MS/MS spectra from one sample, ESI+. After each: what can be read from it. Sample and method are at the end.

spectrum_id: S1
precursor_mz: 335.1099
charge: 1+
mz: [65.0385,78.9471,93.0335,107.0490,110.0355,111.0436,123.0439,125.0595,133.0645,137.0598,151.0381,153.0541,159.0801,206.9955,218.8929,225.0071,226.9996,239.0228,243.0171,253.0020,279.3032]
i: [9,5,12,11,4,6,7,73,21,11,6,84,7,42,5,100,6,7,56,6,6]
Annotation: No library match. Formula: undetermined. Small ions: 153.0541 C8H9O3+, 125.0595 C7H9O2+, 93.0335 C6H5O+. Elutes at 8.0 min.

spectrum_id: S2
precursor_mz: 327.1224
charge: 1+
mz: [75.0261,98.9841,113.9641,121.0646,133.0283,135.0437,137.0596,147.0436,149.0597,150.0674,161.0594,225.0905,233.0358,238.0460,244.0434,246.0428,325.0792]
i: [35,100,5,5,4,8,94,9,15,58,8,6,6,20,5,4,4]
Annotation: Ion formula probably C19H19O5+. Another ion of the same compound would help confirm this. (p = 0.80). Elutes at 8.0 min.

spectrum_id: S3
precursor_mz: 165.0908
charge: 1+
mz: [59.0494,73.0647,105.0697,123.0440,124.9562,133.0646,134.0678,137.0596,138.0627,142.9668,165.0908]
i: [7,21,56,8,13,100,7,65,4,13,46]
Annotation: Assigned ions: 137.0596 C8H9O2+, 133.0646 C9H9O+, 123.0440 C7H7O2+, 105.0697 C8H9+, 73.0647 C4H9O+, 59.0494 C3H7O+. [M+H]+ of C10H12O2; probably Isoeugenol, CC=Cc1ccc(O)c(OC)c1 or a near isomer. Class: Phenols. (p = 0.73). Elutes at 8.1 min.
Possible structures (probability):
Isoeugenol, CC=Cc1ccc(O)c(OC)c1 as [M+H]+ 0.17
4-(1-hydroxypropyl)-2-methoxyphenol, CCC(O)c1ccc(O)c(OC)c1 as [M+H-H2O]+ 0.09
4-[(2S)-2-hydroxypropyl]-2-methoxyphenol, COc1cc(CC(C)O)ccc1O as [M+H-H2O]+ 0.05
2-methoxy-5-[(E)-prop-1-enyl]phenol, CC=Cc1ccc(OC)c(O)c1 as [M+H]+ 0.03
none of these 0.66

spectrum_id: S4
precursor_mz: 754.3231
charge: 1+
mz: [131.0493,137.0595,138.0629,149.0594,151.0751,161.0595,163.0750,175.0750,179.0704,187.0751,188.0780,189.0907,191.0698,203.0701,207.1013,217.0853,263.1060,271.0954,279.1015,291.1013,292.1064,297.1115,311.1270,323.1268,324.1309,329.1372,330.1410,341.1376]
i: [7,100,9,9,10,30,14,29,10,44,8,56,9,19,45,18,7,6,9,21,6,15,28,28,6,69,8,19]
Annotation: Peaks explained: 329.1372 C19H21O5+, 137.0595 C8H9O2+. Ion formula probably C36H52NO16+. (p = 0.51). Elutes at 8.1 min.

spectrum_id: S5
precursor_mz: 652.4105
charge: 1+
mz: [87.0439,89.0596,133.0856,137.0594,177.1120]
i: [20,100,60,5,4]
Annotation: Likely HO-PEG14-OH, OCCOCCOCCOCCOCCOCCOCCOCCOCCOCCOCCOCCOCCOCCO (C28H58O15, [M+NH4]+). Class: Organooxygen compounds. (p = 0.85). Elutes at 8.2 min.
Possible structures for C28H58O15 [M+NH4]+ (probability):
HO-PEG14-OH, OCCOCCOCCOCCOCCOCCOCCOCCOCCOCCOCCOCCOCCOCCO 0.85
none of these 0.15

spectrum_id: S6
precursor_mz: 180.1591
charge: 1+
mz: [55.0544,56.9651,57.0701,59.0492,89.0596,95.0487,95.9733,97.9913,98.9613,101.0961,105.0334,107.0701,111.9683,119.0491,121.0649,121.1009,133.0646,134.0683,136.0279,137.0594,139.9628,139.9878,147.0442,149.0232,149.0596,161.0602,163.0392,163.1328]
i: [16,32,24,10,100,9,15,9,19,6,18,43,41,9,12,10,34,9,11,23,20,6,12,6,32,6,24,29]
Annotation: Fragment formulas: 163.1328 C8H19O3+, 107.0701 C4H11O3+, 89.0596 C4H9O2+, 57.0701 C4H9+. Ion formula probably C8H22NO3+. Some main peaks are unassigned, so the spectrum may be mixed. Elutes at 8.2 min.

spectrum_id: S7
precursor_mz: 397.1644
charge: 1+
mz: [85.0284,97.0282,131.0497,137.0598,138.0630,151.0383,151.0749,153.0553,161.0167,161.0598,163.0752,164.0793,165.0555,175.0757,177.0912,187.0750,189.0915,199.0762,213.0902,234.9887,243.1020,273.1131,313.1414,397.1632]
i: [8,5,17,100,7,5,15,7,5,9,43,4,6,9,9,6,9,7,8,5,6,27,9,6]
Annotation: Main product ions: 163.0752 C10H11O2+, 137.0598 C8H9O2+. Likely formula C23H24O6 ([M+H]+, ion C23H25O6+). (p = 0.80). Elutes at 8.2 min.

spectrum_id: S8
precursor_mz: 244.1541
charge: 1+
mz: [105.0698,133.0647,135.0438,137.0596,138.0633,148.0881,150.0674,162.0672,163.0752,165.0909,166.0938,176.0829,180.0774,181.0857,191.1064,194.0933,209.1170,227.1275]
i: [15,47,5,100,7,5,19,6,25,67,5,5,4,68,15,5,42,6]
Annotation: Assigned ions: 209.1170 C12H17O3+, 181.0857 C10H13O3+, 165.0909 C10H13O2+, 163.0752 C10H11O2+, 133.0647 C9H9O+, 105.0698 C8H9+. Likely formula C12H18O4 ([M+NH4]+, ion C12H22NO4+). (p = 1.00). Elutes at 8.3 min.
Possible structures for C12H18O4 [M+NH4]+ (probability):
3-[4-(2-hydroxyethoxy)-3-methoxyphenyl]propan-1-ol, COc1cc(CCCO)ccc1OCCO 0.18
none of these 0.82

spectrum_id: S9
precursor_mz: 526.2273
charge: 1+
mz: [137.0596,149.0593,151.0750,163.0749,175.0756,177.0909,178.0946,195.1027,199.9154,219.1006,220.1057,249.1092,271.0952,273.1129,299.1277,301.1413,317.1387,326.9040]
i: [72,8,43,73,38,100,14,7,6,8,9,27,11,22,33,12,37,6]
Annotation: Assigned ions: 177.0909 C11H13O2+, 163.0749 C10H11O2+. Tentatively 4,7'-Epoxy-3'-methoxy-4',5,9,9'-lignanetetrol 9'-glucoside, COc1cc(C2Oc3c(O)cc(CCCO)cc3C2COC2OC(CO)C(O)C(O)C2O)ccc1O or a related isomer (C25H32O11, [M+NH4]+). (p = 0.51). Elutes at 8.4 min.
Possible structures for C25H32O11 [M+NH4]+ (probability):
4,7'-Epoxy-3'-methoxy-4',5,9,9'-lignanetetrol 9'-glucoside, COc1cc(C2Oc3c(O)cc(CCCO)cc3C2COC2OC(CO)C(O)C(O)C2O)ccc1O 0.31
COc1cc(C2Oc3cc(CCCO)c(OC4OC(CO)C(O)C(O)C4O)cc3C2CO)ccc1O 0.09
Clemastanin A, COc1cc(C2Oc3c(OC4OC(CO)C(O)C(O)C4O)cc(CCCO)cc3C2CO)ccc1O 0.07
Massonianoside D, COc1cc(C2Oc3c(O)cc(CCCO)cc3C2CO)ccc1OC1OC(CO)C(O)C(O)C1O 0.04
none of these 0.49

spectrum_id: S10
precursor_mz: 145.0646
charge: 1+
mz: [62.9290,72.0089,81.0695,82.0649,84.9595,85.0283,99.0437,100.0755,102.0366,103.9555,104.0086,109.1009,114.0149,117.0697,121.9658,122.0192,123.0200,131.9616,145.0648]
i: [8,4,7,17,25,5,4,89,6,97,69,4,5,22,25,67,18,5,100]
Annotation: Ion formula C10H9O+; adduct and structure open. A better scan would help confirm this. Some main peaks are unassigned, so the spectrum may be mixed. Elutes at 8.4 min.

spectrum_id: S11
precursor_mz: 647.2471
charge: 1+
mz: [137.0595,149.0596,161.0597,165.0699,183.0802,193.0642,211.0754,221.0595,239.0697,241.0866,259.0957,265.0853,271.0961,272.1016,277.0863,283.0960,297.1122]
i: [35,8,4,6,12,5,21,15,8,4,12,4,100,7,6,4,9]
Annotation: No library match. Ranked ion formulas (unconfirmed): C36H39O11+ 0.68. Top candidate: [M+H]+ of C36H38O11. Assuming C36H39O11+: assigned ions: 271.0961 C16H15O4+, 221.0595 C15H9O2+, 211.0754 C14H11O2+, 137.0595 C8H9O2+. Elutes at 8.5 min.

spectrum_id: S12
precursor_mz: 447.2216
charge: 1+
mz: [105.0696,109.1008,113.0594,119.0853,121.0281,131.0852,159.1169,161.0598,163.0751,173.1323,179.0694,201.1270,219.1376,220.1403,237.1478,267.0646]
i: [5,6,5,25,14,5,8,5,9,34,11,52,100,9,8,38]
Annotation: Assigned ions: 219.1376 C14H19O2+, 201.1270 C14H17O+, 179.0694 C10H11O3+, 173.1323 C13H17+, 121.0281 C7H5O2+, 119.0853 C9H11+. Ion formula probably C21H35O10+. (p = 0.83). Elutes at 8.5 min.

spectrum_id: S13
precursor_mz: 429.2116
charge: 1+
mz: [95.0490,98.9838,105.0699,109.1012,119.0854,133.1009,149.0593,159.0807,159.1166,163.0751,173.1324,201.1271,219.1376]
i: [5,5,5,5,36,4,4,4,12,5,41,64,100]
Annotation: Fragment formulas: 219.1376 C14H19O2+, 201.1271 C14H17O+, 173.1324 C13H17+, 163.0751 C10H11O2+, 159.1166 C12H15+, 119.0854 C9H11+. Ion formula probably C21H33O9+. (p = 0.67). Elutes at 8.5 min.

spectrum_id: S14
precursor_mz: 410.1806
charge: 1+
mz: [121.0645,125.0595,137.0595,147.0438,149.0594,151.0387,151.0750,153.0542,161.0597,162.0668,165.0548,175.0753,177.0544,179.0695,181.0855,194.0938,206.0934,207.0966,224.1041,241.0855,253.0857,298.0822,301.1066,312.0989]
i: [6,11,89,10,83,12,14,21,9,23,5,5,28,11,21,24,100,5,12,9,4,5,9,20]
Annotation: Assigned ions: 181.0855 C10H13O3+, 177.0544 C10H9O3+, 153.0542 C8H9O3+, 151.0750 C9H11O2+, 149.0594 C9H9O2+, 137.0595 C8H9O2+. Ion formula probably C20H28NO8+. (p = 0.90). Elutes at 8.6 min.

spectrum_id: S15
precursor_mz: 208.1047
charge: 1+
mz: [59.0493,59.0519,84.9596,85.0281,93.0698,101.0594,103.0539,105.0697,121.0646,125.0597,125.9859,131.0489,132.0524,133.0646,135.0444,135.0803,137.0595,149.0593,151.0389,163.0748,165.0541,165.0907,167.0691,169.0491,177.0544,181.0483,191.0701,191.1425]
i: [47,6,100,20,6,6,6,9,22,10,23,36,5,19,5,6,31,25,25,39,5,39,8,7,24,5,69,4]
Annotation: Likely formula C12H14O3 ([M+H]+, ion C12H15O3+). The selected precursor is its M+1 isotope peak. (p = 0.81). Elutes at 8.6 min.

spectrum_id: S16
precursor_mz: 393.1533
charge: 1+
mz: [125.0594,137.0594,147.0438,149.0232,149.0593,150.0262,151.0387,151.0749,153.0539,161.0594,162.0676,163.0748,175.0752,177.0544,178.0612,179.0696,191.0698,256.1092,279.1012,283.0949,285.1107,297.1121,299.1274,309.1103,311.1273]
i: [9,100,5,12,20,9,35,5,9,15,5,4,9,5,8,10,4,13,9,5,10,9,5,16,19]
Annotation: Fragment formulas: 311.1273 C19H19O4+, 161.0594 C10H9O2+, 151.0387 C8H7O3+, 149.0593 C9H9O2+, 149.0232 C8H5O3+, 137.0594 C8H9O2+. Likely formula C20H24O8 ([M+H]+, ion C20H25O8+). (p = 0.89). Elutes at 8.6 min.

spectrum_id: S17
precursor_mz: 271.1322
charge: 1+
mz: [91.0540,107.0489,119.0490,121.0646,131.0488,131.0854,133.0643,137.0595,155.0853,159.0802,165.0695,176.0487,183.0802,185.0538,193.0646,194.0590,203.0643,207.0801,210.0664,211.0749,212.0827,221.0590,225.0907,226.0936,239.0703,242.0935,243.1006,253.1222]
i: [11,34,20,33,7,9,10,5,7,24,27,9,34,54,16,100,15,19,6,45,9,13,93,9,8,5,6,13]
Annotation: Fragments: 225.0907 C15H13O2+, 211.0749 C14H11O2+, 183.0802 C13H11O+. Likely formula C17H18O3 ([M+H]+, ion C17H19O3+). (p = 0.92). Elutes at 8.7 min.

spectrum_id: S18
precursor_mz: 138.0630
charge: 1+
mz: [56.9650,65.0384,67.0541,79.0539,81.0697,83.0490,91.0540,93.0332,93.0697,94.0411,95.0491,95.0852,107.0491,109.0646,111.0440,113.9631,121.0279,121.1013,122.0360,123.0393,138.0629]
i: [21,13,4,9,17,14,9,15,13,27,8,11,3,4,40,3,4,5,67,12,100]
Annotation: Ion formula probably C8H9O2+. The selected precursor is its M+1 isotope peak. (p = 0.87). Elutes at 8.7 min.

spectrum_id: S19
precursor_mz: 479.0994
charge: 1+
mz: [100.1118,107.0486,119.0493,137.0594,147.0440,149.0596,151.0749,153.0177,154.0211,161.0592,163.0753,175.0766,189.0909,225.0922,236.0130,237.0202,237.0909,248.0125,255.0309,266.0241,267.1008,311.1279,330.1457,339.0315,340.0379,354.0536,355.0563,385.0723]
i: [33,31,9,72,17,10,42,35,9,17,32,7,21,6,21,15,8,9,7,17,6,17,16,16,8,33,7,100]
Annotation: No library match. Ranked ion formulas (unconfirmed): C16H24N4O9PS+ 0.22. Small ions: 100.1118 C6H14N+. Elutes at 8.7 min.

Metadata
The study covers: Aspergillaceae sp., Meruliaceae sp.
MS platform: Q Exactive Plus
Sample metadata: extract: 50/50 methanol/water; material: unwetted wood shavings
Dataset: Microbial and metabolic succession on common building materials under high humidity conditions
